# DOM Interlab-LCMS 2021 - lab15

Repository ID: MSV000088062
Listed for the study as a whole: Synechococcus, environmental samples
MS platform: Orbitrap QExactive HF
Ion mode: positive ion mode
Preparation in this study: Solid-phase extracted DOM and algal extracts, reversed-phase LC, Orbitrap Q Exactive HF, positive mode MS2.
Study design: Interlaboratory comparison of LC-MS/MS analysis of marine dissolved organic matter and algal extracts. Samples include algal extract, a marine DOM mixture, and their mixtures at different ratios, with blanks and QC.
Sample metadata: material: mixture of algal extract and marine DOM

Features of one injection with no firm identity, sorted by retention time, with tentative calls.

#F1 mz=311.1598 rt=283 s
237.123/3,
249.160/3 C14H21N2O2+ (loss of CH2O3),
251.104/3 C12H15N2O4+ (loss of C3H8O),
261.122/2,
265.086/3,
265.119/5 C13H17N2O4+ (loss of C2H6O),
265.154/3,
275.139/3 C15H19N2O3+ (loss of 2 H2O),
279.098/3,
279.134/4 C14H19N2O4+ (loss of CH4O),
283.096/3,
293.114/6,
293.150/11 C15H21N2O4+ (loss of H2O),
311.159/100 precursor
ID: Best ion formula, uncertain: C15H23N2O5+. Another ion of the same compound would help confirm this.

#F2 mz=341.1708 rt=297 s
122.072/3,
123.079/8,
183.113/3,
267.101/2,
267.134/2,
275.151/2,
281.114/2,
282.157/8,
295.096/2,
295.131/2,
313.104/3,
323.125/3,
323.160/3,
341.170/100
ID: Best ion formula, uncertain: C16H25N2O6+. Another ion of the same compound would help confirm this.

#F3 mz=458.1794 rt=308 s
84.045/11 C4H6NO+,
136.076/21 C8H10NO+,
137.060/11 C8H9O2+,
152.057/54 C5H6N5O+,
179.071/42 C10H11O3+,
196.097/48 C10H14NO3+,
202.086/53 C12H12NO2+,
218.067/23,
246.062/17 C10H8N5O3+,
261.124/15 C14H17N2O3+ (loss of C6H7N5O3),
262.107/20 C14H16NO4+ (loss of C6H8N6O2),
263.089/100 C10H11N6O3+ (loss of C10H13NO3),
398.208/10,
440.168/38 C20H22N7O5+ (loss of H2O)
ID: Ion C20H24N7O6+, likely [M+H]+ of C20H23N7O6; structure open. Likely class: Carboxylic acids and derivatives.

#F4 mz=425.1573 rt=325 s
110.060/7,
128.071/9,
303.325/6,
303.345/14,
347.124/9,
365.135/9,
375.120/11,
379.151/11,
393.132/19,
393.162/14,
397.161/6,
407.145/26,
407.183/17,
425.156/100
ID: Neutral losses: CH4O to 393.132. Fragments with one fitting formula: 128.071 C6H10NO2+, 110.060 C6H8NO+.

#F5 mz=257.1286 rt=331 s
169.101/2 C13H13+ (loss of C2H4N2O2),
183.081/3 C13H11O+ (loss of C2H6N2O),
183.117/2 C14H15+ (loss of CH2N2O2),
197.096/4 C14H13O+ (loss of CH4N2O),
201.092/2 C13H13O2+ (loss of C2H4N2),
211.076/3 C14H11O2+ (loss of CH6N2),
211.112/5,
229.086/4,
229.122/3,
229.134/8 C14H17N2O+ (loss of CO),
239.070/2,
239.107/2,
242.105/2 C14H14N2O2+•,
257.129/100 precursor
ID: Best ion formula, uncertain: C15H17N2O2+.

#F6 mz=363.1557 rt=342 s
213.102/7 C13H13N2O+ (loss of C5H10O5),
214.110/4,
257.080/2,
287.139/83 C16H19N2O3+ (loss of C2H4O3),
289.120/3,
303.137/4,
317.154/2,
319.166/4 C17H23N2O4+ (loss of CO2),
331.129/36 C17H19N2O5+ (loss of CH4O),
331.166/2,
345.108/3,
345.147/7,
345.180/2,
363.155/100 precursor
ID: Ion C18H23N2O6+, likely [M+H]+ of C18H22N2O6; structure open.

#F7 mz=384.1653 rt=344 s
219.182/19,
266.139/27 C14H20NO4+ (loss of C4H6O4),
303.337/21,
306.134/18 C16H20NO5+ (loss of C2H6O3),
320.113/15 C16H18NO6+ (loss of C2H8O2),
324.143/16,
334.092/15,
334.129/17 C17H20NO6+ (loss of CH6O2),
338.123/17,
352.102/17,
366.117/27,
366.153/29,
366.192/34,
384.161/100
ID: Best ion formula, uncertain: C18H26NO8+.

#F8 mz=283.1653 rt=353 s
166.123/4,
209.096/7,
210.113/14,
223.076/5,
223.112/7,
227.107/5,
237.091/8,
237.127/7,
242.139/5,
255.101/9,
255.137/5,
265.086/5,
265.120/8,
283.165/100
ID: Best ion formula, uncertain: C14H23N2O4+.

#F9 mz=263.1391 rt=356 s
152.071/7 C8H10NO2+ (loss of C6H9NO),
175.075/3 C11H11O2+ (loss of C3H8N2O),
189.091/3 C12H13O2+ (loss of C2H6N2O),
203.070/4 C12H11O3+ (loss of C2H8N2),
203.082/2 C11H11N2O2+ (loss of C3H8O),
203.107/3 C13H15O2+ (loss of CH4N2O),
203.118/2 C12H15N2O+ (loss of C2H4O2),
217.087/4 C13H13O3+ (loss of CH6N2),
217.122/3,
231.113/2 C13H15N2O2+ (loss of CH4O),
235.110/2,
245.081/2,
245.129/4 C14H17N2O2+ (loss of H2O),
263.139/100 precursor
ID: Best ion formula, uncertain: C14H19N2O3+. The call may need more than this one scan.

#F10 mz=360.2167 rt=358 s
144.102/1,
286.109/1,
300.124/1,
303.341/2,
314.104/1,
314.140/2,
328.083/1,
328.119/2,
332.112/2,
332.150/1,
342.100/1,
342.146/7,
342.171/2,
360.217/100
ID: Best ion formula, uncertain: C21H30NO4+.

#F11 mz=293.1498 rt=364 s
233.081/4 C13H13O4+ (loss of C2H8N2),
233.093/4 C12H13N2O3+ (loss of C3H8O),
233.129/6 C13H17N2O2+ (loss of C2H4O2),
247.097/5 C14H15O4+ (loss of CH6N2),
247.111/4,
247.145/4 C14H19N2O2+ (loss of CH2O2),
248.129/4 C14H18NO3+ (loss of CH3NO),
261.088/5,
261.123/12 C14H17N2O3+ (loss of CH4O),
265.085/4,
265.122/4,
275.140/11 C15H19N2O3+ (loss of H2O),
276.123/4,
293.151/100 precursor
ID: Ion C15H21N2O4+, likely [M+H]+ of C15H20N2O4; structure open.

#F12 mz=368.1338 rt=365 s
290.103/11 C15H16NO5+ (loss of C2H6O3),
290.139/10 C16H20NO4+ (loss of CH2O4),
294.170/10,
304.118/9,
308.114/17 C15H18NO6+ (loss of C2H4O2),
318.135/12,
322.128/12,
323.143/32,
336.109/12 C16H18NO7+ (loss of CH4O),
336.145/15,
350.123/23,
350.160/16,
350.195/15,
368.134/100 precursor
ID: Best ion formula, uncertain: C17H22NO8+. The call may need more than this one scan.

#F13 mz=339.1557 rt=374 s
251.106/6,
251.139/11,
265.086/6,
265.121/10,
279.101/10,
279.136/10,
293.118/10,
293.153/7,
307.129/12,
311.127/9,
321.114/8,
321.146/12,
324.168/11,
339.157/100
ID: Neutral losses: H2O to 321.146, CH4O to 307.129, C2H4O2 to 279.136.

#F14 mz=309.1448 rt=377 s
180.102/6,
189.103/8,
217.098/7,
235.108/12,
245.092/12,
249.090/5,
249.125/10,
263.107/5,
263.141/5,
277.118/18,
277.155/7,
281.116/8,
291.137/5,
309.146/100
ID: Ion formula C15H21N2O5+; adduct and structure open.

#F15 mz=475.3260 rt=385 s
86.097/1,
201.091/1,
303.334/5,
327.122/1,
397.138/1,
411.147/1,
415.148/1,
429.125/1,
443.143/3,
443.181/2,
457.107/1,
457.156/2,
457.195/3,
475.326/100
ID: Best ion formula, uncertain: C24H44N4NaO4+. Another ion of the same compound would help confirm this.

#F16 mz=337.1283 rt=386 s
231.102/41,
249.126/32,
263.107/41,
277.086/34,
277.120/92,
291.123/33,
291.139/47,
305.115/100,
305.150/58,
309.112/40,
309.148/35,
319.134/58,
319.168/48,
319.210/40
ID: Ion formula C17H21O7+; adduct and structure open. A better scan would help confirm this.

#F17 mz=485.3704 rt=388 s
114.092/11 C6H12NO+,
146.118/4 C7H16NO2+,
209.165/6 C12H21N2O+,
227.176/8 C12H23N2O2+,
242.175/16 C13H24NO3+,
259.202/12 C13H27N2O3+,
303.344/4,
322.249/4 C18H32N3O2+ (loss of C7H17NO3),
340.260/4 C18H34N3O3+ (loss of C7H15NO2),
355.260/9 C19H35N2O4+ (loss of C6H14N2O),
372.286/19,
467.359/4 C25H47N4O4+ (loss of H2O),
468.343/4 C25H46N3O5+ (loss of NH3),
485.370/100 precursor
ID: Ion C25H49N4O5+, likely [M+H]+ of C25H48N4O5; structure open. Likely class: Carboxylic acids and derivatives.
Structure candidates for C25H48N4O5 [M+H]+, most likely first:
- COC(=O)CCCCCNC(=O)CCCCCNC(=O)CCCCCNC(=O)CCCCCN (in silico) 21%
- other 79%

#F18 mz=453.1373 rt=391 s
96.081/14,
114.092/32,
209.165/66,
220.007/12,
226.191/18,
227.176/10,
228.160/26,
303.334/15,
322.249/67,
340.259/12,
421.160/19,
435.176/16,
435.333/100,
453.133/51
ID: Fragments with one fitting formula: 114.092 C6H12NO+, 96.081 C6H10N+.

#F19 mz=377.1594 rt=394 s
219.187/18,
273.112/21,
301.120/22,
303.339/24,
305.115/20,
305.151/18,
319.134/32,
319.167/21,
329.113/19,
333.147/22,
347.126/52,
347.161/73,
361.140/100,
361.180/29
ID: Ion C20H25O7+, likely [M+H]+ of C20H24O7; structure open. Much of the strong signal is not assigned to this ion.

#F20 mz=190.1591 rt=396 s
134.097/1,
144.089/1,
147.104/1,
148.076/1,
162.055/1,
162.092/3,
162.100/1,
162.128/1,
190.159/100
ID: Neutral losses: C2H4 to 162.128, C4H8 to 134.097. Fragments with one fitting formula: 162.128 C11H16N+, 134.097 C9H12N+.

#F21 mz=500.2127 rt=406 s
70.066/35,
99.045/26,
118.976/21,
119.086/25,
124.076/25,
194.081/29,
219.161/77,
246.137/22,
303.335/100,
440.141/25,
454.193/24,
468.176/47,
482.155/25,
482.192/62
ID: Fragments with one fitting formula: 124.076 C7H10NO+, 119.086 C9H11+, 99.045 C5H7O2+.

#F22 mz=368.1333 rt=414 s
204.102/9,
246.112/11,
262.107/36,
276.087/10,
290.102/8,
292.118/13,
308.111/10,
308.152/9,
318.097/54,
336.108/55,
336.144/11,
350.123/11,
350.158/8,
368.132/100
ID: Neutral losses: H2O to 350.123, CH4O to 336.108.

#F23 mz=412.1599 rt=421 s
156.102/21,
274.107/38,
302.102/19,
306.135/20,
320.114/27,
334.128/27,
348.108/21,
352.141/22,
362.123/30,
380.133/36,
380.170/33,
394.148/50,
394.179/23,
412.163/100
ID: Fragments with one fitting formula: 156.102 C8H14NO2+.

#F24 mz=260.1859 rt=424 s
133.101/13 C10H13+ (loss of C3H13NO4),
154.123/17 C9H16NO+ (loss of C4H10O3),
179.107/11 C11H15O2+ (loss of C2H11NO2),
186.092/10,
186.149/100 C10H20NO2+ (loss of C3H6O2),
200.071/16,
200.080/12,
200.107/23,
200.116/11,
218.080/9,
228.101/12,
232.096/19,
232.131/14,
260.186/76 precursor
ID: Best ion formula, uncertain: C13H26NO4+.

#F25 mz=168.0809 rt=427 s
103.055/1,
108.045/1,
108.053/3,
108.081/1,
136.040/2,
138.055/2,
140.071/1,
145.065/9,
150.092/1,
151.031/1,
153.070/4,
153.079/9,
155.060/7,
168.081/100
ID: Fragments with one fitting formula: 103.055 C8H7+.

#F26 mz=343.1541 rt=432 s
211.112/13 C15H15O+ (loss of C5H8O4),
227.106/14 C15H15O2+ (loss of C5H8O3),
237.091/13 C16H13O2+ (loss of C4H10O3),
237.127/13 C17H17O+ (loss of C3H6O4),
241.122/13 C16H17O2+ (loss of C4H6O3),
255.101/18 C16H15O3+ (loss of C4H8O2),
269.117/23 C17H17O3+ (loss of C3H6O2),
283.096/26,
283.133/25 C18H19O3+ (loss of C2H4O2),
297.112/21,
297.148/22,
315.121/13,
325.142/16,
343.155/100 precursor
ID: Ion formula C20H23O5+; adduct and structure open.

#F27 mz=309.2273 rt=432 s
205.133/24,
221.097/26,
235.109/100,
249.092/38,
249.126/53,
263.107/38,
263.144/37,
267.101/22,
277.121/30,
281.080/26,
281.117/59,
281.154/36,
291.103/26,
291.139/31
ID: Unassigned.

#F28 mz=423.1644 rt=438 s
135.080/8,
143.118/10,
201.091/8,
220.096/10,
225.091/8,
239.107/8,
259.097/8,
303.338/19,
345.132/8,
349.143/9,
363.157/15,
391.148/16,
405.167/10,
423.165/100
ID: Best ion formula, uncertain: C21H27O9+. A better scan would help confirm this.

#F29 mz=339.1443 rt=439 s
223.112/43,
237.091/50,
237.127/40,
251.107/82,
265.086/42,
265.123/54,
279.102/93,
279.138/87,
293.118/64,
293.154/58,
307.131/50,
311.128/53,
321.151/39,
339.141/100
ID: Best ion formula, uncertain: C17H23O7+. Another ion of the same compound would help confirm this.
